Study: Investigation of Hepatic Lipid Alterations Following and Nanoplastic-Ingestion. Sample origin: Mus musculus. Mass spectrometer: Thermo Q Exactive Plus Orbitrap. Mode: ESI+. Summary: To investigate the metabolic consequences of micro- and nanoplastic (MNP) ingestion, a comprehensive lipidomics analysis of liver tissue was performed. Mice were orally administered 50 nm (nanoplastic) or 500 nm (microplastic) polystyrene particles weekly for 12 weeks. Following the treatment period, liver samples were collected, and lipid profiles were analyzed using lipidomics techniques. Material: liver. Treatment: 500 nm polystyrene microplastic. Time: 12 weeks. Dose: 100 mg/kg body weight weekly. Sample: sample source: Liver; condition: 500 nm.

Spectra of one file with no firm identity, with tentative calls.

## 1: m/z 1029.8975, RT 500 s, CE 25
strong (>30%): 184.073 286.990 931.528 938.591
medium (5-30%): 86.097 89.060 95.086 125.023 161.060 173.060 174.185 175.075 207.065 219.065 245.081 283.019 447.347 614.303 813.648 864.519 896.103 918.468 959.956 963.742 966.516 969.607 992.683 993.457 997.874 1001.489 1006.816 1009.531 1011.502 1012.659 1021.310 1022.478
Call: Small ions: 95.086 C7H11+, 89.060 C4H9O2+, 86.097 C5H12N+.

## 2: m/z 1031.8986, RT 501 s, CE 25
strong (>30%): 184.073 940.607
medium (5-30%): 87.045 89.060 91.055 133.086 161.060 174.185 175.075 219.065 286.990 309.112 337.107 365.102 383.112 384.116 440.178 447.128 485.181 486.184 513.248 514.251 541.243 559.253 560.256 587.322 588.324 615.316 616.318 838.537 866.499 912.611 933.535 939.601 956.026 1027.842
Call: Small ions: 91.055 C7H7+, 89.060 C4H9O2+, 87.045 C4H7O2+.

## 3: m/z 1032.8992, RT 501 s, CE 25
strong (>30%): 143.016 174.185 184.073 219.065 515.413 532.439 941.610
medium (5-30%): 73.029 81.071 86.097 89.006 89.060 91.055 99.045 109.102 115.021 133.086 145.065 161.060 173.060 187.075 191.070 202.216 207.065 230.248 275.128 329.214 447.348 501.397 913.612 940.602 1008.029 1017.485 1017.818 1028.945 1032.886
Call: Small ions: 109.102 C8H13+, 99.045 C5H7O2+, 91.055 C7H7+, 89.060 C4H9O2+, 86.097 C5H12N+, 81.071 C6H9+, 73.029 C3H5O2+. Often a marker: 89.060 (polyethylene glycol unit); isomers are possible.

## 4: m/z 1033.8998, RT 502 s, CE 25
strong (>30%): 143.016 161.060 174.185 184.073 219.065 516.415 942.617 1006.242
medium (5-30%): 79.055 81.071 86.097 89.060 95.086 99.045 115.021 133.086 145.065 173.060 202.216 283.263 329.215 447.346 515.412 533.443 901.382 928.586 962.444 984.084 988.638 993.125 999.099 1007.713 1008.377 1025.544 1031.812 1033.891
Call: Small ions: 99.045 C5H7O2+, 95.086 C7H11+, 89.060 C4H9O2+, 86.097 C5H12N+, 81.071 C6H9+, 79.055 C6H7+. Often a marker: 89.060 (polyethylene glycol unit); isomers are possible.

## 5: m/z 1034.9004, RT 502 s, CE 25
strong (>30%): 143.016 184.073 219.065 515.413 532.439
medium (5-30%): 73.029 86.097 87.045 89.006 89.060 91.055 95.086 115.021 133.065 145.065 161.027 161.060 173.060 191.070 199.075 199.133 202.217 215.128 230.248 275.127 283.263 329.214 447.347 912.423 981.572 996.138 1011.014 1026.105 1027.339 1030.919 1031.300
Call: Small ions: 95.086 C7H11+, 91.055 C7H7+, 89.060 C4H9O2+, 87.045 C4H7O2+, 86.097 C5H12N+, 73.029 C3H5O2+. Often a marker: 89.060 (polyethylene glycol unit); isomers are possible.

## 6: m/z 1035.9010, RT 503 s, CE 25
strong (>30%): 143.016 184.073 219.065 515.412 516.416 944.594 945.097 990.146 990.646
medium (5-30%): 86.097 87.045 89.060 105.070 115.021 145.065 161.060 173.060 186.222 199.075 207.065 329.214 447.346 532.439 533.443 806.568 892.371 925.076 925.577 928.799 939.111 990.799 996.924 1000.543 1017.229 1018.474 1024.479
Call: Small ions: 105.070 C8H9+, 89.060 C4H9O2+, 87.045 C4H7O2+, 86.097 C5H12N+. Often a marker: 89.060 (polyethylene glycol unit); isomers are possible.

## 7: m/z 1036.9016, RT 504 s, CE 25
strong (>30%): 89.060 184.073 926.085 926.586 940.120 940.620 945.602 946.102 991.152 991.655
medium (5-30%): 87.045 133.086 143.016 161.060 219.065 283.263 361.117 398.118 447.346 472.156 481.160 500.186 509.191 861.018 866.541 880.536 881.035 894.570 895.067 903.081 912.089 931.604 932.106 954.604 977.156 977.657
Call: Small ions: 89.060 C4H9O2+, 87.045 C4H7O2+. Often a marker: 89.060 (polyethylene glycol unit); isomers are possible.

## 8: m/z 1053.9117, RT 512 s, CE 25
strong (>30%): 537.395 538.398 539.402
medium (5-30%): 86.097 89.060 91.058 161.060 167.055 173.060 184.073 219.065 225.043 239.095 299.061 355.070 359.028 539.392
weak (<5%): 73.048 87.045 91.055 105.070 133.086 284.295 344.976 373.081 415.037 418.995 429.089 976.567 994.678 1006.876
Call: Small ions: 89.060 C4H9O2+, 86.097 C5H12N+.
